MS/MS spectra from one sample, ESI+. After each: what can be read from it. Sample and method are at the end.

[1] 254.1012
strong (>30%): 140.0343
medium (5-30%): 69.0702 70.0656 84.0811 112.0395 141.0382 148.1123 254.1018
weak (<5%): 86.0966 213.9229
C12H16NO5+; most likely C12H15NO5 as [M+H]+. No structure assigned. Estimated probability 0.88. tR 44 s.
Peaks: 69.0702 C5H9+; 70.0656 C4H8N+; 84.0811 C5H10N+; 86.0966 C5H12N+; 112.0395 C5H6NO2+; 140.0343 C6H6NO3+; 148.1123 C10H14N+; 254.1018 C12H16NO5+ (precursor)

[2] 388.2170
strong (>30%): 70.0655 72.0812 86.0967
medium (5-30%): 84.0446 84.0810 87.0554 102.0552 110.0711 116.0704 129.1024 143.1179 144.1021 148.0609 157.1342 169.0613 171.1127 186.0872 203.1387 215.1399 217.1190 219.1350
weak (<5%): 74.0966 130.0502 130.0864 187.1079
Tentatively Gln-Gln-Leu, CC(C)CC(NC(=O)C(CCC(N)=O)NC(=O)C(N)CCC(N)=O)C(=O)O or a related isomer (C16H29N5O6, [M+H]+). A better scan would help confirm this. Estimated probability 0.50. tR 45 s.
Chance of each structure for C16H29N5O6 [M+H]+: Gln-Gln-Leu, CC(C)CC(NC(=O)C(CCC(N)=O)NC(=O)C(N)CCC(N)=O)C(=O)O, p=0.35; Gln-Gln-Ile, CCC(C)C(NC(=O)C(CCC(N)=O)NC(=O)C(N)CCC(N)=O)C(=O)O, p=0.08; other, p=0.57
Peaks: 70.0655 C4H8N+; 72.0812 C4H10N+; 74.0966 C4H12N+; 84.0446 C4H6NO+; 84.0810 C5H10N+; 86.0967 C5H12N+; 87.0554 C3H7N2O+; 102.0552 C4H8NO2+; 110.0711 C5H8N3+; 116.0704 C5H10NO2+; 129.1024 C6H13N2O+; 130.0502 C5H8NO3+; 130.0864 C6H12NO2+; 143.1179 C7H15N2O+; 144.1021 C7H14NO2+; 157.1342 C8H17N2O+; 169.0613 C7H9N2O3+; 171.1127 C8H15N2O2+; 186.0872 C7H12N3O3+; 187.1079 C8H15N2O3+; 203.1387 C9H19N2O3+; 215.1399 C10H19N2O3+; 217.1190 C9H17N2O4+; 219.1350 C9H19N2O4+

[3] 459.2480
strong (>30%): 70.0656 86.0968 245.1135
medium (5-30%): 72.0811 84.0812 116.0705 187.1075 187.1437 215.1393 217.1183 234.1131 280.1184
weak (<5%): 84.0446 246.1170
C20H35N4O8+; most likely C20H34N4O8 as [M+H]+. No structure assigned. Likely class: Polypeptides. Estimated probability 0.90. tR 45 s.
Peaks: 70.0656 C4H8N+; 72.0811 C4H10N+; 84.0446 C4H6NO+; 84.0812 C5H10N+; 86.0968 C5H12N+; 116.0705 C5H10NO2+; 187.1075 C8H15N2O3+; 187.1437 C9H19N2O2+; 215.1393 C10H19N2O3+; 217.1183 C9H17N2O4+; 234.1131 C13H16NO3+; 245.1135 C10H17N2O5+; 280.1184 C14H18NO5+

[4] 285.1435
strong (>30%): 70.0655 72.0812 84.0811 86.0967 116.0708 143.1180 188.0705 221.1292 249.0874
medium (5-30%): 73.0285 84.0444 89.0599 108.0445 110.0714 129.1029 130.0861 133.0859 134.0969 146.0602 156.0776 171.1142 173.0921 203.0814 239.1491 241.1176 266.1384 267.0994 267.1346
Tentative composition C13H21N2O5+. A better scan would help confirm this. Estimated probability 0.72. tR 45 s.
Peaks: 70.0655 C4H8N+; 72.0812 C4H10N+; 73.0285 C3H5O2+; 84.0444 C4H6NO+; 84.0811 C5H10N+; 86.0967 C5H12N+; 89.0599 C4H9O2+; 108.0445 C6H6NO+; 116.0708 C5H10NO2+; 129.1029 C6H13N2O+; 130.0861 C6H12NO2+; 133.0859 C6H13O3+; 134.0969 C9H12N+; 143.1180 C7H15N2O+; 146.0602 C9H8NO+; 171.1142 C8H15N2O2+; 173.0921 C7H13N2O3+; 188.0705 C11H10NO2+ loss of C2H11NO3; 203.0814 C11H11N2O2+ loss of C2H10O3; 221.1292 C12H17N2O2+ loss of CH2O2 + H2O; 241.1176 C11H17N2O4+ loss of C2H4O; 267.1346 C13H19N2O4+ loss of H2O

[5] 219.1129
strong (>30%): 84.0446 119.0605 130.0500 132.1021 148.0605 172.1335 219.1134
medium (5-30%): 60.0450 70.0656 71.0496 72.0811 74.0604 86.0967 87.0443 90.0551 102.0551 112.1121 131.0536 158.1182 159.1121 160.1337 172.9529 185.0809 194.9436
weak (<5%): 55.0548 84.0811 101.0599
Tentative composition C12H15N2O2+. Possibly formed in the source. tR 46 s.

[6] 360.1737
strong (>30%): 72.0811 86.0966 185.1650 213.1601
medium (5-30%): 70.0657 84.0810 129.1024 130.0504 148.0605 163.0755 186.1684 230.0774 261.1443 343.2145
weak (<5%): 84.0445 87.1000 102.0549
Tentative composition C15H26N3O7+. Estimated probability 0.50. tR 48 s.
Peaks: 70.0657 C4H8N+; 72.0811 C4H10N+; 84.0445 C4H6NO+; 84.0810 C5H10N+; 86.0966 C5H12N+; 102.0549 C4H8NO2+; 129.1024 C6H13N2O+; 130.0504 C5H8NO3+; 148.0605 C5H10NO4+; 163.0755 C10H11O2+; 185.1650 C10H21N2O+; 213.1601 C11H21N2O2+; 230.0774 C8H12N3O5+; 261.1443 C11H21N2O5+ loss of C4H5NO2

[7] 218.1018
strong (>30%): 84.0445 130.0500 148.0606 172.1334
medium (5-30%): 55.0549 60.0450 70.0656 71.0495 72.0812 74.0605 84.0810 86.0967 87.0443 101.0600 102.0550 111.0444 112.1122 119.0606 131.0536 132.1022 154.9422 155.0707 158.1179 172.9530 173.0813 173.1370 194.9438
Tentatively 2-(butanoylamino)pentanedioic acid, CCCC(=O)NC(CCC(=O)O)C(=O)O or a related isomer (C9H15NO5, [M+H]+). Likely class: Carboxylic acids and derivatives. Estimated probability 0.55. tR 48 s.
Chance of each structure for C9H15NO5 [M+H]+: 2-(butanoylamino)pentanedioic acid, CCCC(=O)NC(CCC(=O)O)C(=O)O, p=0.33; other, p=0.67
Peaks: 55.0549 C4H7+; 60.0450 C2H6NO+; 70.0656 C4H8N+; 71.0495 C4H7O+; 72.0812 C4H10N+; 74.0605 C3H8NO+; 84.0445 C4H6NO+; 84.0810 C5H10N+; 86.0967 C5H12N+; 87.0443 C4H7O2+; 101.0600 C5H9O2+; 102.0550 C4H8NO2+; 111.0444 C6H7O2+; 112.1122 C7H14N+; 130.0500 C5H8NO3+ loss of C4H8O2; 132.1022 C6H14NO2+ loss of C3H2O3; 148.0606 C5H10NO4+ loss of C4H6O; 155.0707 C8H11O3+ loss of CH5NO2; 173.0813 C8H13O4+ loss of CH3NO

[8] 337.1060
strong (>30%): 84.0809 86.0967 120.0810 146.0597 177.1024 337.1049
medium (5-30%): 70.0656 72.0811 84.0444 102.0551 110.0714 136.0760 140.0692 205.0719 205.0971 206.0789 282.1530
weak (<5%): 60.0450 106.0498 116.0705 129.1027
Ranked ion formulas (unconfirmed): C12H21N2O7S+, score 0.16. Small ions: 120.0810 C8H10N+, 102.0551 C4H8NO2+, 86.0967 C5H12N+, 84.0809 C5H10N+, 84.0444 C4H6NO+, 72.0811 C4H10N+, 70.0656 C4H8N+. tR 50 s.

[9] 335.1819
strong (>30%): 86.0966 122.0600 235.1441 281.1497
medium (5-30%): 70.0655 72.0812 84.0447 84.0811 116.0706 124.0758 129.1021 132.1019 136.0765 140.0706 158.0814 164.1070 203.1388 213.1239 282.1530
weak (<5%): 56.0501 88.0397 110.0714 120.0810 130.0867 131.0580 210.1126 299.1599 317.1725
C14H27N2O7+; most likely C14H26N2O7 as [M+H]+. No structure assigned. Estimated probability 0.71. tR 52 s.
Peaks: 56.0501 C3H6N+; 70.0655 C4H8N+; 72.0812 C4H10N+; 84.0447 C4H6NO+; 84.0811 C5H10N+; 86.0966 C5H12N+; 88.0397 C3H6NO2+; 116.0706 C5H10NO2+; 120.0810 C8H10N+; 122.0600 C7H8NO+; 124.0758 C7H10NO+; 129.1021 C6H13N2O+; 130.0867 C6H12NO2+; 132.1019 C6H14NO2+; 136.0765 C8H10NO+; 140.0706 C7H10NO2+; 158.0814 C7H12NO3+; 164.1070 C10H14NO+; 203.1388 C9H19N2O3+; 210.1126 C11H16NO3+; 213.1239 C10H17N2O3+; 235.1441 C13H19N2O2+; 281.1497 C14H21N2O4+ loss of 3 H2O; 299.1599 C14H23N2O5+ loss of 2 H2O; 317.1725 C14H25N2O6+ loss of H2O

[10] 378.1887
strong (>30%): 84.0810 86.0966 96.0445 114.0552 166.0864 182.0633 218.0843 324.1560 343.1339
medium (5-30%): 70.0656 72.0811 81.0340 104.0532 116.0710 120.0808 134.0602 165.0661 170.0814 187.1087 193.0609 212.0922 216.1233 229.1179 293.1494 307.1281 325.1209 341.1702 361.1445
Precursor loses 3 H2O to 324.1560. Small ions: 120.0808 C8H10N+, 116.0710 C5H10NO2+, 114.0552 C5H8NO2+, 86.0966 C5H12N+, 84.0810 C5H10N+, 72.0811 C4H10N+, 70.0656 C4H8N+. tR 54 s.

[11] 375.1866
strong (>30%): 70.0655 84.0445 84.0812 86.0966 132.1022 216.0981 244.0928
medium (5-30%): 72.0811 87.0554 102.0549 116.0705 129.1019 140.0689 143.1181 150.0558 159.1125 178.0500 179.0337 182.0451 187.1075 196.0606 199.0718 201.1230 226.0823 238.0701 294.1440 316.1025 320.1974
C15H27N4O7+; most likely C15H26N4O7 as [M+H]+. No structure assigned. Estimated probability 0.89. tR 54 s.
Peaks: 70.0655 C4H8N+; 72.0811 C4H10N+; 84.0445 C4H6NO+; 84.0812 C5H10N+; 86.0966 C5H12N+; 87.0554 C3H7N2O+; 102.0549 C4H8NO2+; 116.0705 C5H10NO2+; 129.1019 C6H13N2O+; 132.1022 C6H14NO2+; 143.1181 C7H15N2O+; 150.0558 C8H8NO2+; 159.1125 C7H15N2O2+; 178.0500 C9H8NO3+; 179.0337 C9H7O4+; 182.0451 C8H8NO4+; 187.1075 C8H15N2O3+; 196.0606 C9H10NO4+; 199.0718 C8H11N2O4+; 201.1230 C9H17N2O3+; 216.0981 C8H14N3O4+; 226.0823 C9H12N3O4+; 244.0928 C9H14N3O5+; 294.1440 C14H20N3O4+ loss of CH7NO3

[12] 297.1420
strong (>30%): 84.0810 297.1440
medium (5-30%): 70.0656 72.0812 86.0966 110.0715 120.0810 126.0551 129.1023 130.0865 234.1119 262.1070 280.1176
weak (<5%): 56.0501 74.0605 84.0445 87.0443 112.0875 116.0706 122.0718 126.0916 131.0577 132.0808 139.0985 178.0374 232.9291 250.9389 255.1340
Ranked ion formulas (unconfirmed): C12H22N2NaO5+, score 0.31. Small ions: 132.0808 C9H10N+, 120.0810 C8H10N+, 116.0706 C5H10NO2+, 87.0443 C4H7O2+, 86.0966 C5H12N+, 84.0810 C5H10N+, 84.0445 C4H6NO+, 74.0605 C3H8NO+, 72.0812 C4H10N+, 70.0656 C4H8N+, 56.0501 C3H6N+. tR 55 s.

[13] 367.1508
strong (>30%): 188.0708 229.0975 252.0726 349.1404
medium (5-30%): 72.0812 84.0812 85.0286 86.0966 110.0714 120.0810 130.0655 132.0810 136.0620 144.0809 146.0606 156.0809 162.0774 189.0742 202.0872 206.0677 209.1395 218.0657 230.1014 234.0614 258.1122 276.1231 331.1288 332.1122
Likely 1-beta-D-Glucopyranosyl-L-tryptophan, NC(Cc1cn(C2OC(CO)C(O)C(O)C2O)c2ccccc12)C(=O)O or a close isomer (C17H22N2O7, [M+H]+). Estimated probability 0.71. tR 55 s.
Chance of each structure for C17H22N2O7 [M+H]+: 1-beta-D-Glucopyranosyl-L-tryptophan, NC(Cc1cn(C2OC(CO)C(O)C(O)C2O)c2ccccc12)C(=O)O, p=0.17; Tryptophan 2-C-mannoside, NC(Cc1c(C2OC(CO)C(O)C(O)C2O)[nH]c2ccccc12)C(=O)O, p=0.11; other, p=0.72
Peaks: 72.0812 C4H10N+; 84.0812 C5H10N+; 85.0286 C4H5O2+; 86.0966 C5H12N+; 120.0810 C8H10N+; 130.0655 C9H8N+; 132.0810 C9H10N+; 144.0809 C10H10N+; 146.0606 C9H8NO+; 156.0809 C11H10N+; 162.0774 C6H12NO4+; 188.0708 C11H10NO2+; 202.0872 C12H12NO2+; 218.0657 C8H12NO6+; 229.0975 C13H13N2O2+; 234.0614 C8H12NO7+; 252.0726 C11H12N2O5+•; 258.1122 C15H16NO3+; 276.1231 C15H18NO4+ loss of C2H5NO3; 331.1288 C17H19N2O5+ loss of 2 H2O; 332.1122 C17H18NO6+ loss of H2O + NH3; 349.1404 C17H21N2O6+ loss of H2O

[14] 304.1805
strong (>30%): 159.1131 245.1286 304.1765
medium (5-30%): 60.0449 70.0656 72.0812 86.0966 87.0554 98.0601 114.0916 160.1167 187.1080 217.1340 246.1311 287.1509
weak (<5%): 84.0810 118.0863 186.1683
Small ions: 87.0554 C3H7N2O+, 86.0966 C5H12N+, 72.0812 C4H10N+, 70.0656 C4H8N+, 60.0449 C2H6NO+. tR 55 s.

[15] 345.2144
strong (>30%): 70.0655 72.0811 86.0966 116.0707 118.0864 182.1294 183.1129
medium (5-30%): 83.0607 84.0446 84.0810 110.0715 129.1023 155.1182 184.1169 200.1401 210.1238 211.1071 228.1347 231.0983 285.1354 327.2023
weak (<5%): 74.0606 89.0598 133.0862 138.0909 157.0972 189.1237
Tentatively Gln-Val-Val, CC(C)C(NC(=O)C(NC(=O)C(N)CCC(N)=O)C(C)C)C(=O)O or a related isomer (C15H28N4O5, [M+H]+). Estimated probability 0.51. tR 56 s.
Chance of each structure for C15H28N4O5 [M+H]+: Gln-Val-Val, CC(C)C(NC(=O)C(NC(=O)C(N)CCC(N)=O)C(C)C)C(=O)O, p=0.39; other, p=0.61
Peaks: 70.0655 C4H8N+; 72.0811 C4H10N+; 74.0606 C3H8NO+; 83.0607 C4H7N2+; 84.0446 C4H6NO+; 84.0810 C5H10N+; 86.0966 C5H12N+; 89.0598 C4H9O2+; 110.0715 C5H8N3+; 116.0707 C5H10NO2+; 118.0864 C5H12NO2+; 129.1023 C6H13N2O+; 133.0862 C6H13O3+; 138.0909 C8H12NO+; 155.1182 C8H15N2O+; 157.0972 C7H13N2O2+; 182.1294 C9H16N3O+; 183.1129 C9H15N2O2+; 189.1237 C8H17N2O3+; 200.1401 C9H18N3O2+; 210.1238 C10H16N3O2+; 211.1071 C10H15N2O3+; 228.1347 C10H18N3O3+; 231.0983 C9H15N2O5+; 327.2023 C15H27N4O4+ loss of H2O

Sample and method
Organism or sample type: Mus musculus
MS platform: Q Exactive
Study design: Male C57BL/6N mice were exposed to five days of sleep disruption followed by recovery sleep, and fecal metabolomes were compared with control mice at baseline and at days 2 and 4 of recovery. The study asks whether sleep disruption changes the fecal metabolome and microbiome.
Sample: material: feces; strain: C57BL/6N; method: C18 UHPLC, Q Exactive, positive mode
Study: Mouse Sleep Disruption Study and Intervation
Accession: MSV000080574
